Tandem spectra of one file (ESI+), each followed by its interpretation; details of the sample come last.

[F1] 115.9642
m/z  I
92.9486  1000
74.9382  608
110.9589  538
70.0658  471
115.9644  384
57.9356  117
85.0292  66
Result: Reads as inorganic or metal-containing ion. Confidence 0.80. Retention time: 39.6 min.

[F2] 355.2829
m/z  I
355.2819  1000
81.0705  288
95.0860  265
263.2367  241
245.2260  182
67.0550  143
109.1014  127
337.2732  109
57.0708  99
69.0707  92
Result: Mass differences fit H2O to 337.2732. Small ions: 109.1014 C8H13+, 95.0860 C7H11+, 81.0705 C6H9+. No formula scored well. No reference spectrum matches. Retention time: 39.7 min.

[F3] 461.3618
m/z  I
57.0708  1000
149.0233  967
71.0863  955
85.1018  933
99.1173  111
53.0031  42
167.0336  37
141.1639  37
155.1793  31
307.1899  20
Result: Tentatively CC(C)CCCCCCCCOC(=O)c1ccccc1C(=O)OCCCCCCCC(C)C or a related isomer (C29H48O4, [M+H]+). Likely class: Benzene and substituted derivatives. Confidence 0.51. Retention time: 39.9 min.
Possible structures for C29H48O4 [M+H]+ (probability): CC(C)CCCCCCCCOC(=O)c1ccccc1C(=O)OCCCCCCCC(C)C (0.16) | 1-O-decyl 2-O-undecyl benzene-1,2-dicarboxylate, CCCCCCCCCCCOC(=O)c1ccccc1C(=O)OCCCCCCCCCC (0.08) | CC(C)CCCCCCCCCCOC(=O)c1ccccc1C(=O)OCCCCCC(C)C (0.05) | 1-O-decyl 2-O-(9-methyldecyl) benzene-1,2-dicarboxylate, CCCCCCCCCCOC(=O)c1ccccc1C(=O)OCCCCCCCCC(C)C (0.04) | 2-O-(8-methylnonyl) 1-O-undecyl benzene-1,2-dicarboxylate, CCCCCCCCCCCOC(=O)c1ccccc1C(=O)OCCCCCCCC(C)C (0.03) | something else (0.64)
Peak formulas, by exact mass: 53.0031 = C3HO+ | 57.0708 = C4H9+ | 71.0863 = C5H11+ | 85.1018 = C6H13+ | 99.1173 = C7H15+ | 149.0233 = C8H5O3+

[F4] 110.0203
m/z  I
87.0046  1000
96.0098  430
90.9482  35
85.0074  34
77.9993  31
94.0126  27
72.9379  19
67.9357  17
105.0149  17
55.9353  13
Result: Reads as magnesium adduct ion (MgC2H4N3O+). Confidence 0.92. Retention time: 39.9 min.

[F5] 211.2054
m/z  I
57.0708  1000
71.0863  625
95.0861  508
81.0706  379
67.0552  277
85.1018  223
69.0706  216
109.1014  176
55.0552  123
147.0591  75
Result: Tentatively Myristic acid, CCCCCCCCCCCCCC(=O)O or a related isomer (C14H28O2, [M+H-H2O]+). Confidence 0.67. Retention time: 39.9 min.
Possible structures for C14H28O2 [M+H-H2O]+ (probability): Myristic acid, CCCCCCCCCCCCCC(=O)O (0.67) | 2-hydroxytetradecan-5-one, CCCCCCCCCC(=O)CCC(C)O (0.08) | 1-hydroxytetradecan-4-one, CCCCCCCCCCC(=O)CCCO (0.05) | something else (0.20)
Peak formulas, by exact mass: 55.0552 = C4H7+ | 57.0708 = C4H9+ | 67.0552 = C5H7+ | 69.0706 = C5H9+ | 71.0863 = C5H11+ | 81.0706 = C6H9+ | 85.1018 = C6H13+ | 95.0861 = C7H11+ | 109.1014 = C8H13+

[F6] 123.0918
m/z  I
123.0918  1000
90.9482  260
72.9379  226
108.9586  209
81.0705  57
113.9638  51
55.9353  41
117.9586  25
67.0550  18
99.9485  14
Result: Reads as inorganic or metal-containing ion. A better scan would help confirm this. Confidence 0.78. Retention time: 39.9 min.

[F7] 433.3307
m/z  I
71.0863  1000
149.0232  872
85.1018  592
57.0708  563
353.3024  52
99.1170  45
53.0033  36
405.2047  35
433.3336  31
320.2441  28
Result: Likely formula C27H44O4 ([M+H]+, ion C27H45O4+). Likely class: Benzene and substituted derivatives. Confidence 0.91. Retention time: 40.0 min.
Possible structures for C27H44O4 [M+H]+ (probability): CC(C)CCCCCCCOC(=O)c1ccccc1C(=O)OCCCCCCC(C)C (0.14) | 2-O-decyl 1-O-nonyl benzene-1,2-dicarboxylate, CCCCCCCCCCOC(=O)c1ccccc1C(=O)OCCCCCCCCC (0.09) | something else (0.77)
Peak formulas, by exact mass: 57.0708 = C4H9+ | 71.0863 = C5H11+ | 85.1018 = C6H13+ | 99.1170 = C7H15+ | 149.0232 = C8H5O3+ | 433.3336 = C27H45O4+ precursor

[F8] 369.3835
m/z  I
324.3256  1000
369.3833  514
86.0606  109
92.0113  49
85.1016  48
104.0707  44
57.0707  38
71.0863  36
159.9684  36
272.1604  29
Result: Likely formula C23H48N2O ([M+H]+, ion C23H49N2O+). Retention time: 40.1 min.

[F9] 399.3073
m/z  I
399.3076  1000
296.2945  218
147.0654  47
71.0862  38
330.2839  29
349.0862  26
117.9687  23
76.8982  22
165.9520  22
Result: The ion is C21H44NaO5+. This ion alone may not settle the call. Retention time: 40.1 min.

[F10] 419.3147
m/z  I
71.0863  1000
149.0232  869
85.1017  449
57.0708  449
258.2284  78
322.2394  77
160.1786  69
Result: Small ions: 149.0232 C8H5O3+, 85.1017 C6H13+. No formula scored well. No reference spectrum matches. Retention time: 40.1 min.

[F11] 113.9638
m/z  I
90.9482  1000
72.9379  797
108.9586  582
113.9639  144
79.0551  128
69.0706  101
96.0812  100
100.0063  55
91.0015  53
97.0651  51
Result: Reads as iron adduct ion (FeC2H4NO+). Confidence 0.97. Retention time: 40.2 min.

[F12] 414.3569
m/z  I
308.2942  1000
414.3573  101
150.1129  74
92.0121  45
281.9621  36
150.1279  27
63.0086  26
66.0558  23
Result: The ion is C24H48NO4+. Retention time: 40.2 min.

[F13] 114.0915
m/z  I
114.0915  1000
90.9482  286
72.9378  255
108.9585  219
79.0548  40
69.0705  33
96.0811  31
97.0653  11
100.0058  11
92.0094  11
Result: Best ion formula, uncertain: C6H12NO+. Retention time: 40.3 min.

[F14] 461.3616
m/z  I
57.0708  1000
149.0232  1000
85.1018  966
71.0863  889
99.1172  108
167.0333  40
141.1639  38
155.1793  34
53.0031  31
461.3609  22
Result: Tentatively CC(C)CCCCCCCCOC(=O)c1ccccc1C(=O)OCCCCCCCC(C)C or a related isomer (C29H48O4, [M+H]+). Confidence 0.51. Retention time: 40.3 min.
Possible structures for C29H48O4 [M+H]+ (probability): CC(C)CCCCCCCCOC(=O)c1ccccc1C(=O)OCCCCCCCC(C)C (0.16) | 1-O-decyl 2-O-undecyl benzene-1,2-dicarboxylate, CCCCCCCCCCCOC(=O)c1ccccc1C(=O)OCCCCCCCCCC (0.08) | CC(C)CCCCCCCCCCOC(=O)c1ccccc1C(=O)OCCCCCC(C)C (0.05) | 1-O-decyl 2-O-(9-methyldecyl) benzene-1,2-dicarboxylate, CCCCCCCCCCOC(=O)c1ccccc1C(=O)OCCCCCCCCC(C)C (0.04) | 2-O-(8-methylnonyl) 1-O-undecyl benzene-1,2-dicarboxylate, CCCCCCCCCCCOC(=O)c1ccccc1C(=O)OCCCCCCCC(C)C (0.03) | something else (0.64)
Peak formulas, by exact mass: 57.0708 = C4H9+ | 71.0863 = C5H11+ | 85.1018 = C6H13+ | 99.1172 = C7H15+ | 149.0232 = C8H5O3+ | 461.3609 = C29H49O4+ precursor

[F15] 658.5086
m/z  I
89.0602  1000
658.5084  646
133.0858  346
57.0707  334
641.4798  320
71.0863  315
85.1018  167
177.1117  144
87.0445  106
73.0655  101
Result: Likely formula C33H68O11 ([M+NH4]+, ion C33H72NO11+). Likely class: Organooxygen compounds. Confidence 0.72. Retention time: 40.3 min.
Possible structures for C33H68O11 [M+NH4]+ (probability): C13-Alcohol-10-ethoxylate, CCCCCCCCCCCCCOCCOCCOCCOCCOCCOCCOCCOCCOCCOCCO (0.22) | CCCCCCCCCCCC(C)OCCOCCOCCOCCOCCOCCOCCOCCOCCOCCO (0.20) | CC(C)CCCCCCCCCCOCCOCCOCCOCCOCCOCCOCCOCCOCCOCCO (0.05) | something else (0.53)
Peak formulas, by exact mass: 57.0707 = C4H9+ | 71.0863 = C5H11+ | 73.0655 = C4H9O+ | 85.1018 = C6H13+ | 87.0445 = C4H7O2+ | 89.0602 = C4H9O2+ | 133.0858 = C6H13O3+ | 177.1117 = C8H17O4+ | 658.5084 = C33H72NO11+ precursor

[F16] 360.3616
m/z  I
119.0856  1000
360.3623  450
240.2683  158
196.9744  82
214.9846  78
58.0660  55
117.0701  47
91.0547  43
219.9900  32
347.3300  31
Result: Tentatively (4-ethylphenyl)methyl-dimethyl-tetradecylazanium, CCCCCCCCCCCCCC[N+](C)(C)Cc1ccc(CC)cc1 or a related isomer (C25H46N, [M]+). Likely class: Benzene and substituted derivatives. Confidence 0.60. Retention time: 40.3 min.
Possible structures for C25H46N [M]+ (probability): (4-ethylphenyl)methyl-dimethyl-tetradecylazanium, CCCCCCCCCCCCCC[N+](C)(C)Cc1ccc(CC)cc1 (0.60) | something else (0.40)
Peak formulas, by exact mass: 58.0660 = C3H8N+ | 91.0547 = C7H7+ | 117.0701 = C9H9+ | 119.0856 = C9H11+ | 240.2683 = C16H34N+ | 360.3623 = C25H46N+ precursor

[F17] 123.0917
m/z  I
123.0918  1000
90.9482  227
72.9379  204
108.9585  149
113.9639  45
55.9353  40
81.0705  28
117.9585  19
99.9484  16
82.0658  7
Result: Best ion formula, uncertain: C7H11N2+. This spectrum alone may not be enough to confirm it. Retention time: 40.3 min.

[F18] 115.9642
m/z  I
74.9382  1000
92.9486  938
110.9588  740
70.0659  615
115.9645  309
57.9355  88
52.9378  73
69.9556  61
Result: Reads as inorganic or metal-containing ion. Confidence 0.80. Retention time: 40.3 min.

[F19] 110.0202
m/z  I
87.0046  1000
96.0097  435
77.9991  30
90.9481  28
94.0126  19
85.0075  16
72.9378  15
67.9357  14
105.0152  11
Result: Reads as magnesium adduct ion (MgC2H4N3O+). Confidence 0.92. Retention time: 40.4 min.

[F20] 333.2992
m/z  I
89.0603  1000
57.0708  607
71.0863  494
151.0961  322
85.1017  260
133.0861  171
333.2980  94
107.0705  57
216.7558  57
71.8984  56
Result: Tentatively 2-[2-(2-tridecoxyethoxy)ethoxy]ethanol, CCCCCCCCCCCCCOCCOCCOCCO or a related isomer (C19H40O4, [M+H]+). Likely class: Organooxygen compounds. Confidence 0.64. Retention time: 40.4 min.
Possible structures for C19H40O4 [M+H]+ (probability): 2-[2-(2-tridecoxyethoxy)ethoxy]ethanol, CCCCCCCCCCCCCOCCOCCOCCO (0.64) | 2-[2-[2-(11-methyldodecoxy)ethoxy]ethoxy]ethanol, CC(C)CCCCCCCCCCOCCOCCOCCO (0.04) | something else (0.32)
Peak formulas, by exact mass: 57.0708 = C4H9+ | 71.0863 = C5H11+ | 85.1017 = C6H13+ | 107.0705 = C4H11O3+ | 151.0961 = C6H15O4+ | 333.2980 = C19H41O4+ precursor

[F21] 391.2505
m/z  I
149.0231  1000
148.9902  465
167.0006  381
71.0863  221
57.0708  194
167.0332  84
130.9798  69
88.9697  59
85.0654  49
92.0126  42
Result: Best ion formula, uncertain: C20H39O5S+. This ion alone may not settle the call. Confidence 0.66. Retention time: 40.4 min.
Peak formulas, by exact mass: 57.0708 = C4H9+ | 71.0863 = C5H11+ | 85.0654 = C5H9O+ | 88.9697 = C2HO2S+ | 130.9798 = C4H3O3S+ | 148.9902 = C4H5O4S+ | 167.0006 = C4H7O5S+

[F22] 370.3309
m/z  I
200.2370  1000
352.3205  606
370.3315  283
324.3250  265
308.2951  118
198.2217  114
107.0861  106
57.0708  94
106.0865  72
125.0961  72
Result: Likely formula C22H43NO3 ([M+H]+, ion C22H44NO3+). Likely class: Fatty Acyls. Confidence 0.97. Retention time: 40.4 min.
Possible structures for C22H43NO3 [M+H]+ (probability): CCCCCCCCCCCCCNC(=O)CCCCCCCC(=O)O (in silico) (0.10) | CC(C)CCCCCCCCCCNC(=O)CCCCCCCC(=O)O (in silico) (0.03) | something else (0.87)
Peak formulas, by exact mass: 57.0708 = C4H9+ | 106.0865 = C4H12NO2+ | 107.0861 = C8H11+ | 125.0961 = C8H13O+ | 198.2217 = C13H28N+ | 200.2370 = C13H30N+ | 308.2951 = C20H38NO+ (C2H6O2 lost) | 370.3315 = C22H44NO3+ precursor

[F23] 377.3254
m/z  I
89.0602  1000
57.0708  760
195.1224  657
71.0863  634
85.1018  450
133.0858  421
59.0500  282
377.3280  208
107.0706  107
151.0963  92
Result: Tentatively 2-[2-[2-(2-tridecoxyethoxy)ethoxy]ethoxy]ethanol, CCCCCCCCCCCCCOCCOCCOCCOCCO or a related isomer (C21H44O5, [M+H]+). Likely class: Organooxygen compounds. Confidence 0.58. Retention time: 40.5 min.
Possible structures for C21H44O5 [M+H]+ (probability): 2-[2-[2-(2-tridecoxyethoxy)ethoxy]ethoxy]ethanol, CCCCCCCCCCCCCOCCOCCOCCOCCO (0.58) | something else (0.42)
Peak formulas, by exact mass: 57.0708 = C4H9+ | 59.0500 = C3H7O+ | 71.0863 = C5H11+ | 85.1018 = C6H13+ | 107.0706 = C4H11O3+ | 151.0963 = C6H15O4+ | 195.1224 = C8H19O5+ | 377.3280 = C21H45O5+ precursor

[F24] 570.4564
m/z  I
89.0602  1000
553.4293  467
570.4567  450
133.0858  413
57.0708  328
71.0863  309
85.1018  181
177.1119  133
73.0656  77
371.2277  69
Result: Likely formula C29H60O9 ([M+NH4]+, ion C29H64NO9+). Likely class: Organooxygen compounds. Confidence 0.96. Retention time: 40.6 min.
Possible structures for C29H60O9 [M+NH4]+ (probability): CCCCCCCCCCCCCOCCOCCOCCOCCOCCOCCOCCOCCO (0.22) | CCCCCCCCCCCC(C)OCCOCCOCCOCCOCCOCCOCCOCCO (0.15) | something else (0.63)
Peak formulas, by exact mass: 57.0708 = C4H9+ | 71.0863 = C5H11+ | 73.0656 = C4H9O+ | 85.1018 = C6H13+ | 89.0602 = C4H9O2+ | 133.0858 = C6H13O3+ | 177.1119 = C8H17O4+ | 371.2277 = C16H35O9+ | 570.4567 = C29H64NO9+ precursor

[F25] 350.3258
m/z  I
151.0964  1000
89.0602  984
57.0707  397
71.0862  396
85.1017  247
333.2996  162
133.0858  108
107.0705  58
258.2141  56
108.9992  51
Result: Tentatively 2-[2-(2-tridecoxyethoxy)ethoxy]ethanol, CCCCCCCCCCCCCOCCOCCOCCO or a related isomer (C19H40O4, [M+NH4]+). Likely class: Organooxygen compounds. Confidence 0.58. Retention time: 40.6 min.
Possible structures for C19H40O4 [M+NH4]+ (probability): 2-[2-(2-tridecoxyethoxy)ethoxy]ethanol, CCCCCCCCCCCCCOCCOCCOCCO (0.58) | 2-[2-[2-(11-methyldodecoxy)ethoxy]ethoxy]ethanol, CC(C)CCCCCCCCCCOCCOCCOCCO (0.07) | something else (0.35)
Peak formulas, by exact mass: 57.0707 = C4H9+ | 71.0862 = C5H11+ | 85.1017 = C6H13+ | 107.0705 = C4H11O3+ | 151.0964 = C6H15O4+

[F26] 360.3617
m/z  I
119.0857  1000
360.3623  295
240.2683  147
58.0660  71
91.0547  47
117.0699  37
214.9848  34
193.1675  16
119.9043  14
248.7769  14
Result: Tentatively (4-ethylphenyl)methyl-dimethyl-tetradecylazanium, CCCCCCCCCCCCCC[N+](C)(C)Cc1ccc(CC)cc1 or a related isomer (C25H46N, [M]+). Likely class: Benzene and substituted derivatives. Confidence 0.61. Retention time: 40.7 min.
Possible structures for C25H46N [M]+ (probability): (4-ethylphenyl)methyl-dimethyl-tetradecylazanium, CCCCCCCCCCCCCC[N+](C)(C)Cc1ccc(CC)cc1 (0.61) | something else (0.39)
Peak formulas, by exact mass: 58.0660 = C3H8N+ | 91.0547 = C7H7+ | 119.0857 = C9H11+ | 240.2683 = C16H34N+ | 360.3623 = C25H46N+ precursor

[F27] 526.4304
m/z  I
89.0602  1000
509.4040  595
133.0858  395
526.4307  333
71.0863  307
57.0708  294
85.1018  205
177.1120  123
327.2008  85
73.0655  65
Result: Tentatively CCCCCCCCCCCCCOCCOCCOCCOCCOCCOCCOCCO or a related isomer (C27H56O8, [M+NH4]+). Likely class: Organooxygen compounds. Confidence 0.68. Retention time: 40.7 min.
Possible structures for C27H56O8 [M+NH4]+ (probability): CCCCCCCCCCCCCOCCOCCOCCOCCOCCOCCOCCO (0.68) | CC(C)CCCCCCCCCCOCCOCCOCCOCCOCCOCCOCCO (0.04) | something else (0.28)
Peak formulas, by exact mass: 57.0708 = C4H9+ | 71.0863 = C5H11+ | 73.0655 = C4H9O+ | 85.1018 = C6H13+ | 526.4307 = C27H60NO8+ precursor

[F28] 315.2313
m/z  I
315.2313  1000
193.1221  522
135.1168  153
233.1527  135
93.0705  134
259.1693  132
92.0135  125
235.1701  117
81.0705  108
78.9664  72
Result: Likely formula C21H30O2 ([M+H]+, ion C21H31O2+). Likely class: Prenol lipids. Confidence 0.95. Retention time: 40.7 min.
Possible structures for C21H30O2 [M+H]+ (probability): delta9-Tetrahydrocannabinol, CCCCCc1cc(O)c2c(c1)OC(C)(C)C1CCC(C)=CC21 (0.30) | Cannabidiol, C=C(C)C1CCC(C)=CC1c1c(O)cc(CCCCC)cc1O (0.23) | Abnormal cannabidiol, C=C(C)C1CCC(C)=CC1c1c(O)cc(O)cc1CCCCC (0.07) | CCCCCc1cc(O)c2c(c1)OC1(C)CC=C(C(C)C)C2C1 (0.04) | CCCCCc1cc(O)cc2c1C1C=C(C)CCC1C(C)(C)O2 (0.03) | something else (0.33)
Peak formulas, by exact mass: 81.0705 = C6H9+ | 93.0705 = C7H9+ | 135.1168 = C10H15+ | 193.1221 = C12H17O2+ | 235.1701 = C15H23O2+ (C6H8 lost) | 259.1693 = C17H23O2+ (C4H8 lost) | 315.2313 = C21H31O2+ precursor

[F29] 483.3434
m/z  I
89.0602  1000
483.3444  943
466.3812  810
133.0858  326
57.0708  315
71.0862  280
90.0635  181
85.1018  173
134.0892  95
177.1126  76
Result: Likely formula C29H48O4 ([M+Na]+, ion C29H48NaO4+). Likely class: Benzene and substituted derivatives. This ion alone may not settle the call. Confidence 0.87. Retention time: 40.7 min.
Peak formulas, by exact mass: 57.0708 = C4H9+ | 71.0862 = C5H11+ | 85.1018 = C6H13+ | 483.3444 = C29H48NaO4+ precursor

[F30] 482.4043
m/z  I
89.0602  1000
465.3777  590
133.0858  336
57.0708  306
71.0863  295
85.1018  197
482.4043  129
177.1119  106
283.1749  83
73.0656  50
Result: Best ion formula, uncertain: C25H56NO7+. This ion alone may not settle the call. Confidence 0.76. Retention time: 40.8 min.
Peak formulas, by exact mass: 57.0708 = C4H9+ | 71.0863 = C5H11+ | 73.0656 = C4H9O+ | 85.1018 = C6H13+ | 482.4043 = C25H56NO7+ precursor

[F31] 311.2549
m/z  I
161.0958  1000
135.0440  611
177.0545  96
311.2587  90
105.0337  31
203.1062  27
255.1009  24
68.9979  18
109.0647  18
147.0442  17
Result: The ion is C17H36NaO3+. This ion alone may not settle the call. Retention time: 40.9 min.

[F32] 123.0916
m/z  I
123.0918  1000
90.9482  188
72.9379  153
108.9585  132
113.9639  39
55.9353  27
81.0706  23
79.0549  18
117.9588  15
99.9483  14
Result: Best ion formula, uncertain: C7H11N2+. This spectrum alone may not be enough to confirm it. Retention time: 40.9 min.

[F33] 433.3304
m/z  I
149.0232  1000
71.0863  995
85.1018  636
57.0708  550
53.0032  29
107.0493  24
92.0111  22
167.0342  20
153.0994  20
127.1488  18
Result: Likely formula C27H44O4 ([M+H]+, ion C27H45O4+). Likely class: Benzene and substituted derivatives. Confidence 0.92. Retention time: 40.9 min.
Possible structures for C27H44O4 [M+H]+ (probability): CC(C)CCCCCCCOC(=O)c1ccccc1C(=O)OCCCCCCC(C)C (0.14) | 2-O-decyl 1-O-nonyl benzene-1,2-dicarboxylate, CCCCCCCCCCOC(=O)c1ccccc1C(=O)OCCCCCCCCC (0.09) | something else (0.77)
Peak formulas, by exact mass: 57.0708 = C4H9+ | 71.0863 = C5H11+ | 85.1018 = C6H13+ | 149.0232 = C8H5O3+

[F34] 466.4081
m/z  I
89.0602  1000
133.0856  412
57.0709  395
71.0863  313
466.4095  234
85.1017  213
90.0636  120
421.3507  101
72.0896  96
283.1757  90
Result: Tentatively CCCCCCCCCCCCCCCOCCOCCOCCOCCOCCO or a related isomer (C25H52O6, [M+NH4]+). Likely class: Organooxygen compounds. Confidence 0.55. Retention time: 40.9 min.
Possible structures for C25H52O6 [M+NH4]+ (probability): CCCCCCCCCCCCCCCOCCOCCOCCOCCOCCO (0.55) | something else (0.45)
Peak formulas, by exact mass: 57.0709 = C4H9+ | 71.0863 = C5H11+ | 85.1017 = C6H13+ | 466.4095 = C25H56NO6+ precursor

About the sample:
Acquired on: Q Exactive
Study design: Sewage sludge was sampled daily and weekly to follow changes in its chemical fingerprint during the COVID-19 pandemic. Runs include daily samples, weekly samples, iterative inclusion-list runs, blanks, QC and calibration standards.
Material: sewage sludge
Method: iterative inclusion list acquisition
Data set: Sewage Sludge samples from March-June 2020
